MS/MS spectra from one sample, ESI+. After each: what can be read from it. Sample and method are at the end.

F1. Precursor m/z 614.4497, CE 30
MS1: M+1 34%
{"m_z": [73.0470, 89.0599, 133.0863, 227.2013, 228.2047, 357.0689], "intensity": [2.3, 15.9, 8.0, 100.0, 8.5, 3.3], "ann": ["", "C4H9O2+", "C6H13O3+", "C14H27O2+", "", ""]}
-> [M+NH4]+ of C30H60O11; a weak lead is CCCCCCCCCCCC(=O)OCCOCCOCCOCCOCCOCCOCCOCCOCCO or something close to it. Estimated probability 0.67. Retention 6.8 min.
Structure candidates for C30H60O11 [M+NH4]+, most likely first: 0.67 CCCCCCCCCCCC(=O)OCCOCCOCCOCCOCCOCCOCCOCCOCCO; 0.33 not listed

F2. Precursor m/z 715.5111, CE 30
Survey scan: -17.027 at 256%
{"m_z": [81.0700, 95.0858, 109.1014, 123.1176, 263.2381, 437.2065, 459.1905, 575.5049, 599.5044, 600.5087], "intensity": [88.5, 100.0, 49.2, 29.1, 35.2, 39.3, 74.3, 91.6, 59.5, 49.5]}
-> Tentative composition C39H73NO8P+. What was isolated is the M+1 isotope of that ion. Estimated probability 0.90. Retention 6.2 min.

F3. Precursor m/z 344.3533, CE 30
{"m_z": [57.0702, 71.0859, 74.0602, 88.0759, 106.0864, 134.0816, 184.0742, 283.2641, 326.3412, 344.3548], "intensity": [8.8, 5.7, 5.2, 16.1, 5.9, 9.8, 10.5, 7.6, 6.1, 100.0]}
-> By mass alone: 134.0816 C5H12NO3+, 106.0864 C4H12NO2+, 88.0759 C4H10NO+, 74.0602 C3H8NO+, 71.0859 C5H11+, 57.0702 C4H9+. The spectrum may be mixed. Retention 6.1 min.

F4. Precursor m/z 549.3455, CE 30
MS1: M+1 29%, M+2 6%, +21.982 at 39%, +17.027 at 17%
{"m_z": [86.0966, 114.1280, 120.0811, 233.1655, 234.1687, 261.1606, 261.1971, 262.2003, 264.2690, 289.1919], "intensity": [20.7, 34.6, 100.0, 75.2, 6.4, 35.8, 72.9, 8.5, 6.3, 25.9], "ann": ["C5H12N+", "C7H16N+", "C8H10N+", "C14H21N2O+", "", "C15H21N2O2+", "C16H25N2O+", "", "C18H34N+", "C17H25N2O2+"]}
-> Ion C32H45N4O4+, likely [M+H]+ of C32H44N4O4; structure open. Estimated probability 0.90. Retention 6.8 min.

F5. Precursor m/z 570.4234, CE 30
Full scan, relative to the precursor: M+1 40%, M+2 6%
{"m_z": [89.0600, 133.0862, 227.2013, 228.2048], "intensity": [14.3, 7.5, 100.0, 9.9], "ann": ["C4H9O2+", "C6H13O3+", "C14H27O2+", ""]}
-> [M+NH4]+ of C28H56O10; probably CCCCCCCCCCCC(=O)OCCOCCOCCOCCOCCOCCOCCOCCO or a near isomer. Likely class: Fatty Acyls. Estimated probability 0.76. Retention 6.9 min.
Structure candidates for C28H56O10 [M+NH4]+, most likely first: 0.76 CCCCCCCCCCCC(=O)OCCOCCOCCOCCOCCOCCOCCOCCO; 0.24 not listed

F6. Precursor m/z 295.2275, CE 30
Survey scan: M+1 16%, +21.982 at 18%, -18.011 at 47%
{"m_z": [57.0701, 67.0544, 71.0859, 81.0701, 93.0701, 95.0860, 99.0804, 121.1014, 135.1172, 179.1441], "intensity": [57.3, 52.6, 100.0, 75.2, 62.0, 52.7, 59.4, 44.8, 47.8, 53.5], "ann": ["C4H9+", "C5H7+", "C5H11+", "C6H9+", "C7H9+", "C7H11+", "C6H11O+ (loss of C12H20O2)", "C9H13+ (loss of C9H18O3)", "C10H15+ (loss of C8H16O3)", "C12H19O+ (loss of C6H12O2)"]}
-> Ion formula C18H31O3+; adduct and structure open. A better scan would help confirm this. Estimated probability 0.98. Retention 6.5 min.

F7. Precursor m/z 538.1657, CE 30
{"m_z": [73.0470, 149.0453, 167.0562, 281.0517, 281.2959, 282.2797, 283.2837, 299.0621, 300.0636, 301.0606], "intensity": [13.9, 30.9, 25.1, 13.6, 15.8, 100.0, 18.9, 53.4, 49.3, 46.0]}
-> By mass alone: 149.0453 C5H9O5+. The spectrum may be mixed. Retention 6.6 min.

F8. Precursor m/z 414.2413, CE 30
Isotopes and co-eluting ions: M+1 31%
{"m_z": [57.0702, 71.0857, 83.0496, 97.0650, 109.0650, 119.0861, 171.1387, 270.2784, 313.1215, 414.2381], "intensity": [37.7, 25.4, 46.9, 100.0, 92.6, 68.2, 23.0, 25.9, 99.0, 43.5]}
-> By mass alone: 171.1387 C10H19O2+, 119.0861 C9H11+, 109.0650 C7H9O+, 97.0650 C6H9O+, 83.0496 C5H7O+, 71.0857 C5H11+, 57.0702 C4H9+. Tentative formulas, best first: C21H37NO5P+, score 0.26. Retention 6.3 min.

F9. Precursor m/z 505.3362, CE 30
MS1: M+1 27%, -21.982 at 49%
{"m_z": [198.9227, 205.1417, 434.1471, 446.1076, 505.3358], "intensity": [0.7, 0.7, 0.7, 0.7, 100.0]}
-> Ion formula C24H50NaO9+; adduct and structure open. Another ion of the same compound would help confirm this. Retention 6.0 min.

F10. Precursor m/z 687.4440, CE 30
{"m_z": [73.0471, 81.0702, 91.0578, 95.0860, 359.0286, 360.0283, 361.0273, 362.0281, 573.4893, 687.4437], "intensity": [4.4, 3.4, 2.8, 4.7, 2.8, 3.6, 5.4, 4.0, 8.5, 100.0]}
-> By mass alone: 95.0860 C7H11+, 81.0702 C6H9+. The spectrum may be mixed. Retention 6.7 min.

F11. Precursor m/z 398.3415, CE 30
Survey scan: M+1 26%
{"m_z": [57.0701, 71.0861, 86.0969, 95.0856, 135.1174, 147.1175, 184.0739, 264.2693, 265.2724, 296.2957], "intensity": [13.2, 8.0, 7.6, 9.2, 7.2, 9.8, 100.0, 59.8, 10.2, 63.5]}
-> By mass alone: 147.1175 C11H15+, 135.1174 C10H15+, 95.0856 C7H11+, 86.0969 C5H12N+, 71.0861 C5H11+, 57.0701 C4H9+. Retention 6.4 min.

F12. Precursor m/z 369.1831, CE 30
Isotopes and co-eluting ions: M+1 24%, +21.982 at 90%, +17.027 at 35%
{"m_z": [55.0544, 57.0702, 83.0494, 84.0528, 109.1020, 175.0154, 227.0479, 257.0581, 313.1212, 314.1242], "intensity": [5.4, 9.9, 100.0, 3.5, 3.8, 10.0, 8.2, 26.0, 43.5, 5.1], "ann": ["C4H7+", "C4H9+", "C5H7O+", "", "", "C6H8O4P+ (loss of C13H22O)", "C10H12O4P+ (loss of C9H18O)", "C11H14O5P+ (loss of C8H16)", "C15H22O5P+ (loss of C4H8)", ""]}
-> Tentative composition C19H30O5P+. Estimated probability 0.67. Retention 6.3 min.
Structure candidates for C19H29O5P [M+H]+, most likely first: 0.14 CC(C)(C)c1ccc(OP2(=O)OCC3(COC3)CO2)c(C(C)(C)C)c1 (in silico); 0.86 not listed

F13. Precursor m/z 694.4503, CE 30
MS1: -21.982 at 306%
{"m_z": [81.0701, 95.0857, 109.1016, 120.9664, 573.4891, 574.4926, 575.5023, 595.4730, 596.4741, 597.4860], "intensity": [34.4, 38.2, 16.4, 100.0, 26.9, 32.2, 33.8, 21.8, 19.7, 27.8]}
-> Ion formula C37H67NaO8P+; adduct and structure open. What was isolated is the M+1 isotope of that ion. Retention 6.3 min.

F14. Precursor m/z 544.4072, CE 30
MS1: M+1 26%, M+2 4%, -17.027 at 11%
{"m_z": [59.0494, 69.0702, 71.0857, 73.0652, 87.0443, 89.0599, 90.0634, 117.0918, 133.0864, 177.1133], "intensity": [3.5, 5.9, 34.2, 6.2, 6.0, 100.0, 6.6, 3.2, 34.4, 5.4], "ann": ["", "C5H9+", "C5H11+", "C4H9O+", "C4H7O2+", "C4H9O2+", "", "", "C6H13O3+", "C8H17O4+"]}
-> Tentatively CCCCCCCCOCCOCCOCCOCCOCCOCCOCCOCCOCCO (C26H54O10, [M+NH4]+). Likely class: Organooxygen compounds. Estimated probability 0.62. Retention 6.0 min.
Structure candidates for C26H54O10 [M+NH4]+, most likely first: 0.62 CCCCCCCCOCCOCCOCCOCCOCCOCCOCCOCCOCCO; 0.04 CCCCC(CC)COCCOCCOCCOCCOCCOCCOCCOCCOCCO; 0.34 not listed

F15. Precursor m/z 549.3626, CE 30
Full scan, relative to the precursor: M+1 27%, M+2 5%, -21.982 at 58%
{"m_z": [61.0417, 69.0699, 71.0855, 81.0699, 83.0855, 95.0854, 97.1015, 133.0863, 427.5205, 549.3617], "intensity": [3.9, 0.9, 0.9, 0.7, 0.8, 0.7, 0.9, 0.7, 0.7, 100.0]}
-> Ion formula C26H54NaO10+; adduct and structure open. Another ion of the same compound would help confirm this. Retention 6.0 min.

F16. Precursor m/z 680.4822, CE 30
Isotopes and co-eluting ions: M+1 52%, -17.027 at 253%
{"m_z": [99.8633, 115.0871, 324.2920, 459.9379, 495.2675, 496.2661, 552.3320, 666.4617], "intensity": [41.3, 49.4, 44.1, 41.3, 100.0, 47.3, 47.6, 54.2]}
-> Tentative composition C42H67NO4P+. A better scan would help confirm this. Retention 6.0 min.

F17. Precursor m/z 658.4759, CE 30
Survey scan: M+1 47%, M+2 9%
{"m_z": [89.0600, 133.0863, 227.2013, 228.2049], "intensity": [16.4, 8.2, 100.0, 9.0], "ann": ["C4H9O2+", "C6H13O3+", "C14H27O2+", ""]}
-> [M+NH4]+ of C32H64O12; probably CCCCCCCCCCCC(=O)OCCOCCOCCOCCOCCOCCOCCOCCOCCOCCO or a near isomer. Likely class: Fatty Acyls. Estimated probability 0.75. Retention 6.8 min.
Structure candidates for C32H64O12 [M+NH4]+, most likely first: 0.75 CCCCCCCCCCCC(=O)OCCOCCOCCOCCOCCOCCOCCOCCOCCOCCO; 0.25 not listed

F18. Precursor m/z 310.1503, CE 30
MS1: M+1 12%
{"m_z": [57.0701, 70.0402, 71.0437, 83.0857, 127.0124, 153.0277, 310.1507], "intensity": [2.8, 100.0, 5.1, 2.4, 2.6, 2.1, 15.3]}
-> C16H22ClN3O, seen as [M+H]+; assigned to Tebuconazole, CC(C)(C)C(O)(CCc1ccc(Cl)cc1)Cn1cncn1. Likely class: Benzene and substituted derivatives. What was isolated is the M+2 isotope of that ion. Estimated probability 0.91. Retention 6.0 min.

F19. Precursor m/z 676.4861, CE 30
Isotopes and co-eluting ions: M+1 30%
{"m_z": [73.0650, 87.0443, 89.0599, 117.0914, 133.0861, 136.0626, 177.1133, 199.1401, 458.0203, 588.5562], "intensity": [4.2, 11.1, 100.0, 8.2, 33.8, 7.1, 6.6, 2.2, 2.7, 2.3], "ann": ["C4H9O+", "C4H7O2+", "C4H9O2+", "C6H13O2+", "C6H13O3+", "", "C8H17O4+", "", "", ""]}
-> Tentatively CCCCCCCCOCCOCCOCCOCCOCCOCCOCCOCCOCCOCCOCCOCCO (C32H66O13, [M+NH4]+). Likely class: Organooxygen compounds. Estimated probability 0.69. Retention 5.9 min.
Structure candidates for C32H66O13 [M+NH4]+, most likely first: 0.69 CCCCCCCCOCCOCCOCCOCCOCCOCCOCCOCCOCCOCCOCCOCCO; 0.31 not listed

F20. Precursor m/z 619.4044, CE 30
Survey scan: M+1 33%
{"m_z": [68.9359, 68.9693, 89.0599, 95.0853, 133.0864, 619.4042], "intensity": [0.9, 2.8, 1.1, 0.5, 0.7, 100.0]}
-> Tentative composition C30H60NaO11+. Another ion of the same compound would help confirm this. Retention 6.8 min.

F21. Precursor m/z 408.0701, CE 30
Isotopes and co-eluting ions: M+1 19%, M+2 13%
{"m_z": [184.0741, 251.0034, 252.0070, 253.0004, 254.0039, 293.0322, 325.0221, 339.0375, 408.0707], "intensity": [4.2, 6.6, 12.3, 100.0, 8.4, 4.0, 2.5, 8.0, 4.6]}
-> Ion formula C19H18Cl2N3O3+; adduct and structure open. What was isolated is the M+2 isotope of that ion. Retention 6.3 min.

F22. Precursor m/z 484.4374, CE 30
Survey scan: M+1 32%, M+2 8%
{"m_z": [62.0603, 73.0286, 102.0915, 123.1173, 129.0913, 283.2635, 300.2917, 340.3219, 341.3252, 484.4373], "intensity": [7.0, 21.3, 6.6, 5.6, 6.3, 25.0, 8.9, 100.0, 16.1, 21.5], "ann": ["C2H8NO+", "C3H5O2+", "C5H12NO+", "C9H15+", "C7H13O2+", "C18H35O2+", "", "C21H42NO2+ (loss of C8H16O2)", "", "C29H58NO4+ (precursor)"]}
-> Tentative composition C29H58NO4+. Estimated probability 0.88. Retention 6.2 min.

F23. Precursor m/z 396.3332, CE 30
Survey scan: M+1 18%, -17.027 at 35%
{"m_z": [57.0701, 69.0700, 71.0857, 83.0857, 85.1013, 86.0966, 89.0599, 97.1013, 118.1230, 133.0866], "intensity": [65.6, 51.3, 61.4, 40.6, 49.0, 59.5, 100.0, 35.3, 97.9, 39.0], "ann": ["C4H9+", "C5H9+", "C5H11+", "C6H11+", "C6H13+", "", "C4H9O2+", "C7H13+", "", "C6H13O3+"]}
-> Ion formula C20H46NO6+; adduct and structure open. A better scan would help confirm this. Estimated probability 0.98. Retention 6.7 min.

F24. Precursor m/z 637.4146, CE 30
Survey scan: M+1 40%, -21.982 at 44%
{"m_z": [67.9035, 70.9372, 87.0439, 87.9045, 89.0600, 133.0863, 637.4155], "intensity": [0.8, 1.0, 0.8, 0.8, 1.5, 1.4, 100.0], "ann": ["", "", "C4H7O2+", "", "C4H9O2+", "C6H13O3+", "C30H62NaO12+ (precursor)"]}
-> [M+Na]+ of C30H62O12; a weak lead is CCCCCCCCOCCOCCOCCOCCOCCOCCOCCOCCOCCOCCOCCO or something close to it. Another ion of the same compound would help confirm this. Estimated probability 0.52. Retention 6.0 min.

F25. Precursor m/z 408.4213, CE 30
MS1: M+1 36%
{"m_z": [57.0702, 69.0702, 81.0703, 83.0860, 95.0858, 97.1015, 100.1124, 109.1016, 111.1173, 132.1386], "intensity": [19.2, 73.8, 19.4, 35.5, 28.9, 30.2, 51.7, 18.7, 24.2, 100.0], "ann": ["C4H9+", "C5H9+", "C6H9+", "C6H11+", "C7H11+", "C7H13+", "C6H14N+", "C8H13+", "C8H15+", "C7H18NO+"]}
-> Tentative composition C27H54NO+. Estimated probability 0.51. Retention 6.5 min.

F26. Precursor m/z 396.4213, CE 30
{"m_z": [57.0700, 69.0700, 71.0857, 85.1013, 86.0967, 89.0599, 97.1016, 118.1229, 133.0865, 396.4208], "intensity": [60.4, 35.2, 47.9, 42.4, 42.8, 100.0, 32.4, 78.6, 38.4, 37.8], "ann": ["C4H9+", "C5H9+", "C5H11+", "C6H13+", "C5H12N+", "", "C7H13+", "C6H16NO+", "", "C26H54NO+ (precursor)"]}
-> Ion formula C26H54NO+; adduct and structure open. Estimated probability 0.95. The spectrum may be mixed. Retention 6.7 min.

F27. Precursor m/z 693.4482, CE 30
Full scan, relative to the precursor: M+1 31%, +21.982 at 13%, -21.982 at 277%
{"m_z": [81.0701, 93.0703, 95.0855, 109.1015, 120.9664, 121.1016, 573.4905, 574.4927, 595.4711, 596.4692], "intensity": [41.1, 22.5, 42.7, 21.8, 100.0, 19.4, 88.5, 17.6, 62.0, 15.6], "ann": ["C6H9+", "C7H9+", "C7H11+", "C8H13+", "", "C9H13+", "", "", "C37H64NaO4+ (loss of H3PO4)", ""]}
-> Ion formula C37H67NaO8P+; adduct and structure open. Estimated probability 0.98. Retention 6.2 min.

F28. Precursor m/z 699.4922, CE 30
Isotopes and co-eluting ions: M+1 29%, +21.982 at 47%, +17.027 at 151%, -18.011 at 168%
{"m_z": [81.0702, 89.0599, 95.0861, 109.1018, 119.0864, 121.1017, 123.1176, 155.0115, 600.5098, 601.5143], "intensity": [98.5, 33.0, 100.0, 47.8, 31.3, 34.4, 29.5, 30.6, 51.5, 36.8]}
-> Losses from the precursor: H3PO4 to 601.5143. By mass alone: 123.1176 C9H15+, 121.1017 C9H13+, 109.1018 C8H13+, 95.0861 C7H11+, 89.0599 C4H9O2+, 81.0702 C6H9+. Commonly read as 89.0599 (polyethylene glycol unit), though other structures fit. Retention 6.4 min.

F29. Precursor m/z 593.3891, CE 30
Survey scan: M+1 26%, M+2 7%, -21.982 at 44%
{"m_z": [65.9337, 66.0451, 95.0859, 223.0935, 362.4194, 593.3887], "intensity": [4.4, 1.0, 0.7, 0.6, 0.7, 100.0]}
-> Ion formula C28H58NaO11+; adduct and structure open. Another ion of the same compound would help confirm this. Retention 6.0 min.

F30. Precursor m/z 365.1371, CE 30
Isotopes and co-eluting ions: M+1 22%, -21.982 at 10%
{"m_z": [57.0701, 95.0860, 109.1018, 143.8773, 215.0566, 232.1028, 243.1002, 263.1985, 365.1367], "intensity": [2.3, 1.3, 1.4, 1.2, 1.1, 1.2, 9.1, 1.8, 100.0], "ann": ["C4H9+", "C7H11+", "C8H13+", "", "", "", "C13H16NaO3+ (loss of C7H6O2)", "", "C20H22NaO5+ (precursor)"]}
-> Ion C20H22NaO5+, likely [M+Na]+ of C20H22O5; structure open. Estimated probability 0.77. Retention 6.6 min.

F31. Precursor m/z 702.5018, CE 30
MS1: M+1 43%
{"m_z": [87.0444, 89.0599, 133.0863, 184.0739, 227.2012, 228.2045], "intensity": [2.4, 16.8, 7.7, 15.6, 100.0, 8.5], "ann": ["", "C4H9O2+", "C6H13O3+", "C9H12O4+•", "C14H27O2+", ""]}
-> [M+NH4]+ of C34H68O13; probably CCCCCCCCCCCC(=O)OCCOCCOCCOCCOCCOCCOCCOCCOCCOCCOCCO or a near isomer. Estimated probability 0.74. Retention 6.8 min.
Structure candidates for C34H68O13 [M+NH4]+, most likely first: 0.74 CCCCCCCCCCCC(=O)OCCOCCOCCOCCOCCOCCOCCOCCOCCOCCOCCO; 0.26 not listed

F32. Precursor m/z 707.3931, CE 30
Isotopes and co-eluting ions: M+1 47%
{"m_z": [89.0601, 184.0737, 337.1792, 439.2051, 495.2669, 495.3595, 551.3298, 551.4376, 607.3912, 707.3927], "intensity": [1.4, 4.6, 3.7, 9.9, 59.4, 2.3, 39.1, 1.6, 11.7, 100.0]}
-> Unassigned. Retention 6.1 min.

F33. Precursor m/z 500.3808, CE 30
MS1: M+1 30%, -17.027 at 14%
{"m_z": [57.0700, 69.0702, 71.0858, 73.0649, 87.0445, 89.0599, 117.0917, 130.0866, 133.0863, 177.1130], "intensity": [25.9, 4.6, 38.7, 6.4, 4.2, 100.0, 4.3, 3.9, 33.8, 6.5], "ann": ["C4H9+", "C5H9+", "C5H11+", "C4H9O+", "C4H7O2+", "C4H9O2+", "C6H13O2+", "", "C6H13O3+", "C8H17O4+"]}
-> Tentatively CCCCCCCCOCCOCCOCCOCCOCCOCCOCCOCCO (C24H50O9, [M+NH4]+). Estimated probability 0.65. Retention 6.0 min.
Structure candidates for C24H50O9 [M+NH4]+, most likely first: 0.65 CCCCCCCCOCCOCCOCCOCCOCCOCCOCCOCCO; 0.35 not listed

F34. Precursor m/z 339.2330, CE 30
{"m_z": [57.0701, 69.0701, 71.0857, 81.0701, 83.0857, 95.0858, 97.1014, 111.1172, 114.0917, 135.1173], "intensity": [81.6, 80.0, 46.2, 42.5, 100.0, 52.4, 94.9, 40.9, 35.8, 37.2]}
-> By mass alone: 135.1173 C10H15+, 114.0917 C6H12NO+, 111.1172 C8H15+, 97.1014 C7H13+, 95.0858 C7H11+, 83.0857 C6H11+, 81.0701 C6H9+, 71.0857 C5H11+, 69.0701 C5H9+, 57.0701 C4H9+. The spectrum may be mixed. Retention 6.5 min.

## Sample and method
Mass spectrometer: Thermo Orbitrap Exploris 120
Group: thermophile
Treatment: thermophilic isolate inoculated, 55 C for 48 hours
Material: sterilized milk culture
Method: positive ion mode
Strain: isolate DR1
Sample: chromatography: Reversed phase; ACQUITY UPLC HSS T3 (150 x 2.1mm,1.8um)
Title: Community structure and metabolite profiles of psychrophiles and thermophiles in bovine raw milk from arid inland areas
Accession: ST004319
